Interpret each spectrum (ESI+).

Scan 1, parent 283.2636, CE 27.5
strong (>30%): 65.9559 81.0706 [C6H9+] 89.0604 95.0861 [C7H11+] 109.1018 [C8H13+] 283.2636 [C18H35O2+ precursor]
medium (5-30%): 57.0707 [C4H9+] 67.0550 [C5H7+] 69.0706 [C5H9+] 83.0863 [C6H11+] 114.9617 135.1172 [C10H15+] 147.9985 171.0245
Result: Ion C18H35O2+, likely [M+H]+ of C18H34O2; structure open. RT 1070 s.

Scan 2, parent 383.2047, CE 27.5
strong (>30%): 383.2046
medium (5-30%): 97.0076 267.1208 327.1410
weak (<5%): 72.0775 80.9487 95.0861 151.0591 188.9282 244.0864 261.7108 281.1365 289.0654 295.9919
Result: Ion formula probably C18H32NaO7+. RT 1070 s.

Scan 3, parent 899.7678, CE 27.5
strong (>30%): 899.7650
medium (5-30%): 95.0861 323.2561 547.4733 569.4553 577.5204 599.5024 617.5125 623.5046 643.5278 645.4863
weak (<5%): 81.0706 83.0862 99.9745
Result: Small ions: 95.0861 C7H11+, 83.0862 C6H11+, 81.0706 C6H9+. The spectrum may be mixed. RT 1073 s.

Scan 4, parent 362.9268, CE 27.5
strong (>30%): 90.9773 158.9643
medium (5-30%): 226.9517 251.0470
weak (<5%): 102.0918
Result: Likely salt cluster ion: C5H5O10Na6+. RT 1073 s.

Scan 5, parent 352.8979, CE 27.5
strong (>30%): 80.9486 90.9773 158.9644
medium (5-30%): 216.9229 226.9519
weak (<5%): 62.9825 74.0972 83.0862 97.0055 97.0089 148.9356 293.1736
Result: Reads as inorganic or metal-containing ion. RT 1074 s.

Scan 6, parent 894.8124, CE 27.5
strong (>30%): 81.0706 [C6H9+] 83.0862 [C6H11+] 95.0861 [C7H11+] 109.1017 [C8H13+] 121.1016 [C9H13+] 135.1171 [C10H15+] 547.4729 577.5201 [C37H69O4+] 603.5357 623.5042
medium (5-30%): 67.0550 [C5H7+] 69.0706 [C5H9+] 97.1017 [C7H13+] 123.1172 [C9H15+]
Result: Ion formula probably C55H108NO7+. The spectrum may be mixed. RT 1075 s.

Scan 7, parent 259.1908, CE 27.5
strong (>30%): 101.0603 [C5H9O2+] 111.0445 [C6H7O2+] 129.0186 129.0550 [C6H9O3+] 147.0655 [C6H11O4+]
medium (5-30%): 57.0708 [C4H9+] 167.0734 171.1019 [C9H15O3+ (loss of C5H12O)] 185.1177 [C10H17O3+ (loss of C4H10O)] 189.1122 [C9H17O4+ (loss of C5H10)] 217.1592 245.1753 [C13H25O4+ (loss of CH2)]
weak (<5%): 97.0065 231.1597 [C12H23O4+ (loss of C2H4)]
Result: Ion C14H27O4+, likely [M+H]+ of C14H26O4; structure open. Likely class: Fatty Acyls. RT 1076 s.
Structure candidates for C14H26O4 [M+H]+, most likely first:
Diisobutyl adipate, CC(C)COC(=O)CCCCC(=O)OCC(C)C (0.30)
dibutyladipate, CCCCOC(=O)CCCCC(=O)OCCCC (0.21)
none of these (0.49)

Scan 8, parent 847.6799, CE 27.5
strong (>30%): 847.6794 [C53H92NaO6+ precursor]
medium (5-30%): 95.0862 [C7H11+] 97.0082 109.1016 [C8H13+] 226.9522 521.4568 543.4398 [C33H60NaO4+] 569.4537 571.4752 [C37H63O4+] 593.4549 [C37H62NaO4+] 619.4705 [C39H64NaO4+]
weak (<5%): 67.0550 [C5H7+] 121.1017 [C9H13+] 311.2595 [C19H35O3+]
Result: Ion formula probably C53H92NaO6+. RT 1077 s.

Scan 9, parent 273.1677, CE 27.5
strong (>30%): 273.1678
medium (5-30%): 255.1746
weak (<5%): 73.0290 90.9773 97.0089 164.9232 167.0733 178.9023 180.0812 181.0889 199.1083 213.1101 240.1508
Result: The ion is C12H26NaO5+. This ion alone may not settle the call. RT 1077 s.

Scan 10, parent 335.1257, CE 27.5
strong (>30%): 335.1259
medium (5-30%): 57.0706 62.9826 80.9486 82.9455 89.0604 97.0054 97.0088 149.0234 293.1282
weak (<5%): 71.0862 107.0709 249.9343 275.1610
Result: The ion is C19H20NaO4+. This ion alone may not settle the call. RT 1077 s.

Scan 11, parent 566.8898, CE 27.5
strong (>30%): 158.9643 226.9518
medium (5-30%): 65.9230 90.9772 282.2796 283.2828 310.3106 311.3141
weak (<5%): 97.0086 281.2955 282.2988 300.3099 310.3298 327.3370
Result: Likely salt cluster ion: C8O8F12Na5+. RT 1078 s.

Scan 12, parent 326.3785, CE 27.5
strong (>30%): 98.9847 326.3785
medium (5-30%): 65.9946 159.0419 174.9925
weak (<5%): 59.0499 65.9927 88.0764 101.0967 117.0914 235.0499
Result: Ion formula probably C22H48N+. Much of the strong signal is not assigned to this ion. RT 1078 s.

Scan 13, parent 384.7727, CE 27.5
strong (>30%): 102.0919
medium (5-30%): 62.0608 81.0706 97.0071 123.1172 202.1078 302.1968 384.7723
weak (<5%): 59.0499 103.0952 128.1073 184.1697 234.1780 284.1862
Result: Small ions: 123.1172 C9H15+, 102.0919 C5H12NO+, 81.0706 C6H9+, 62.0608 C2H8NO+. RT 1078 s.

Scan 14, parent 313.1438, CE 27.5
strong (>30%): 91.0549 [C7H7+] 149.0236 [C8H5O3+]
medium (5-30%): 57.0707 [C4H9+] 159.0208 209.0812 [C11H13O4+] 215.0834
weak (<5%): 59.0500 191.0708 [C11H11O3+] 219.0783 275.1410
Result: Likely Benzyl butyl phthalate, CCCCOC(=O)c1ccccc1C(=O)OCc1ccccc1 or a close isomer (C19H20O4, [M+H]+). Likely class: Benzene and substituted derivatives. RT 1079 s.
Structure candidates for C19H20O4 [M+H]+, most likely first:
Benzyl butyl phthalate, CCCCOC(=O)c1ccccc1C(=O)OCc1ccccc1 (0.83)
none of these (0.17)

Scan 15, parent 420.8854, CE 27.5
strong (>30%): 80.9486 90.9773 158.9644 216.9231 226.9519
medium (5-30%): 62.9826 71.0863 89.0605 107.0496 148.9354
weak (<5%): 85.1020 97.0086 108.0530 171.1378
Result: Reads as inorganic or metal-containing ion. RT 1080 s.

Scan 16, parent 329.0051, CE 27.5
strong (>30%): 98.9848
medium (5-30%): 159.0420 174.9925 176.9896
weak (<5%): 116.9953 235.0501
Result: Ion formula probably C9H19Cl3O4P+. The selected precursor is its M+2 isotope peak. RT 1082 s.

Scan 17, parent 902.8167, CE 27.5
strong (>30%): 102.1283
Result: Ion formula probably C57H108NO6+. RT 1083 s.

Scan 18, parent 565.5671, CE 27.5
strong (>30%): 282.2796 [C18H36NO+] 299.3063 [C18H39N2O+] 310.3109 [C20H40NO+] 327.3374 [C20H43N2O+]
medium (5-30%): 105.0703 [C8H9+] 281.2956 [C18H37N2+] 309.3268 [C20H41N2+]
weak (<5%): 89.0604 97.0059 97.0086 184.8302 218.9196 555.6420 565.5677 [C36H73N2O2+ precursor]
Result: Likely N-[2-(hexadecanoylamino)ethyl]octadecanamide, CCCCCCCCCCCCCCCCCC(=O)NCCNC(=O)CCCCCCCCCCCCCCC or a close isomer (C36H72N2O2, [M+H]+). Likely class: Fatty Acyls. RT 1083 s.
Structure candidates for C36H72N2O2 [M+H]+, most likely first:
N-[2-(hexadecanoylamino)ethyl]octadecanamide, CCCCCCCCCCCCCCCCCC(=O)NCCNC(=O)CCCCCCCCCCCCCCC (0.72)
none of these (0.28)

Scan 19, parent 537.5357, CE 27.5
strong (>30%): 281.2957 [C18H37N2+] 282.2797 [C18H36NO+] 299.3061 [C18H39N2O+]
medium (5-30%): 97.0059 299.0629
weak (<5%): 97.0093 167.0560 228.8892 300.0635 537.5361 [C34H69N2O2+ precursor]
Result: Ion C34H69N2O2+, likely [M+H]+ of C34H68N2O2; structure open. The call may need more than this one scan. RT 1084 s.
Structure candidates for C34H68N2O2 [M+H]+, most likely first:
N-[2-(hexadecanoylamino)ethyl]hexadecanamide, CCCCCCCCCCCCCCCC(=O)NCCNC(=O)CCCCCCCCCCCCCCC (0.48)
none of these (0.52)

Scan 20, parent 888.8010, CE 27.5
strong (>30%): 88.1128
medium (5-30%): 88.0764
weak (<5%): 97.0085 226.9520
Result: Small ions: 88.1128 C5H14N+, 88.0764 C4H10NO+. RT 1084 s.

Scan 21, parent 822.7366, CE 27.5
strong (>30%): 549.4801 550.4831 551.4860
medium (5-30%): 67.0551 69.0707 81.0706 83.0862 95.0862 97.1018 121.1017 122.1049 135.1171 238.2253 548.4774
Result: Small ions: 135.1171 C10H15+, 121.1017 C9H13+, 97.1018 C7H13+, 95.0862 C7H11+, 83.0862 C6H11+, 81.0706 C6H9+, 69.0707 C5H9+, 67.0551 C5H7+. RT 1085 s.

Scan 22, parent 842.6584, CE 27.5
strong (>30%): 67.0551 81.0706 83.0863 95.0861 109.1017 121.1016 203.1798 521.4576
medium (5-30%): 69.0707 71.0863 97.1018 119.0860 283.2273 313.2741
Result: Small ions: 121.1016 C9H13+, 119.0860 C9H11+, 109.1017 C8H13+, 97.1018 C7H13+, 95.0861 C7H11+, 83.0863 C6H11+, 81.0706 C6H9+, 71.0863 C5H11+, 69.0707 C5H9+, 67.0551 C5H7+. The spectrum may be mixed. RT 1086 s.

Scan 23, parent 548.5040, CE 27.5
strong (>30%): 81.0706 [C6H9+] 95.0862 [C7H11+] 107.0497 [C7H7O+] 149.0601 [C9H9O2+]
medium (5-30%): 57.0708 [C4H9+] 67.0551 [C5H7+] 69.0707 [C5H9+] 83.0863 [C6H11+] 97.1018 [C7H13+] 109.1017 [C8H13+] 121.1016 [C9H13+] 135.1171 [C10H15+] 163.1119 [C11H15O+] 167.0706 [C9H11O3+]
Result: Likely Irganox 1076, CCCCCCCCCCCCCCCCCCOC(=O)CCc1cc(C(C)(C)C)c(O)c(C(C)(C)C)c1 or a close isomer (C35H62O3, [M+NH4]+). Likely class: Fatty Acyls. A better scan would help confirm this. RT 1087 s.
Structure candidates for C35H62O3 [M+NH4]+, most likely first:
Irganox 1076, CCCCCCCCCCCCCCCCCCOC(=O)CCc1cc(C(C)(C)C)c(O)c(C(C)(C)C)c1 (0.78)
none of these (0.22)

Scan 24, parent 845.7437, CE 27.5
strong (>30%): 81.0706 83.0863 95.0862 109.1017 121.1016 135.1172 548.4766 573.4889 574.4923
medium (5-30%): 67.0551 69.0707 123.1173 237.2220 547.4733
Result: The ion is C53H98NO6+. Likely class: Glycerolipids. The selected precursor is its M+1 isotope peak. RT 1088 s.

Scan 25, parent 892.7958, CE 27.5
strong (>30%): 577.5202 [C37H69O4+] 619.5308 [C39H71O5+] 824.6832
medium (5-30%): 65.9939 69.0707 [C5H9+] 81.0706 [C6H9+] 83.0863 [C6H11+] 95.0862 [C7H11+] 97.1018 [C7H13+] 109.1017 [C8H13+] 123.1172 [C9H15+] 548.4758 570.4590 593.5150 [C37H69O5+]
Result: The ion is C55H106NO7+. A better scan would help confirm this. The spectrum may be mixed. RT 1088 s.

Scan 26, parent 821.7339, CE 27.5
strong (>30%): 81.0706 [C6H9+] 548.4769 549.4799 550.4829
medium (5-30%): 67.0551 [C5H7+] 69.0707 [C5H9+] 83.0863 [C6H11+] 95.0861 [C7H11+] 97.1018 [C7H13+] 109.1017 [C8H13+] 121.1016 [C9H13+] 135.1171 [C10H15+] 237.2216 [C16H29O+] 238.2251
Result: The ion is C50H97N2O6+. This ion alone may not settle the call. RT 1090 s.

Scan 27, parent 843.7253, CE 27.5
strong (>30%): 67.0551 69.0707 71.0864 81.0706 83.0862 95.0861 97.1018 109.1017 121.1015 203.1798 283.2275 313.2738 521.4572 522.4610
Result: Ion formula probably C53H96NO6+. The selected precursor is its M+1 isotope peak. RT 1091 s.

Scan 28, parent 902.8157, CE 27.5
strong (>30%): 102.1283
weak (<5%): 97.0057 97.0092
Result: Ion formula probably C57H108NO6+. RT 1094 s.

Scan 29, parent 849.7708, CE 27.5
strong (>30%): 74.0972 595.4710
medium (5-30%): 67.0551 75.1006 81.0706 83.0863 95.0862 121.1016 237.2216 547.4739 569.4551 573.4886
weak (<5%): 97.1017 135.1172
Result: Small ions: 121.1016 C9H13+, 95.0862 C7H11+, 83.0863 C6H11+, 81.0706 C6H9+, 74.0972 C4H12N+, 67.0551 C5H7+. The spectrum may be mixed. RT 1094 s.

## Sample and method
Source: Homo sapiens
Acquired on: Thermo Q Exactive Orbitrap
Extract: hexane phase
Material: Adipocyte spheroids
Time: day 19
Strain: TERT-hWA
Method: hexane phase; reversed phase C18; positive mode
Treatment: adipogenic differentiation cocktail
Study: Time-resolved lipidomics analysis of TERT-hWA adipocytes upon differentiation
